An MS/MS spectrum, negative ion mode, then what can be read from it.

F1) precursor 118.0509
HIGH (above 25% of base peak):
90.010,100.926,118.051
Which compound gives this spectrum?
C4H8NO3-; most likely C4H9NO3 as [M-H]-. No structure assigned. The spectrum may be mixed. RT = 1.1 min Energy setting: 25.

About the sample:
Instrument: Thermo Orbitrap Exploris 120
Preparation in this study: Cells extracted with cold 80% methanol, sonicated, dried under nitrogen and reconstituted. HILIC ( Atlantis Premier BEH Z-HILIC) on Orbitrap Exploris 120, negative ESI, m/z 70-1050, MS2 HCD.
Sample metadata: run type: pooled QC; material: Colon; chromatography: HILIC; Atlantis Premier BEH Z-HILIC Column (2.1 × 100 mm, 1.7 μm)
Data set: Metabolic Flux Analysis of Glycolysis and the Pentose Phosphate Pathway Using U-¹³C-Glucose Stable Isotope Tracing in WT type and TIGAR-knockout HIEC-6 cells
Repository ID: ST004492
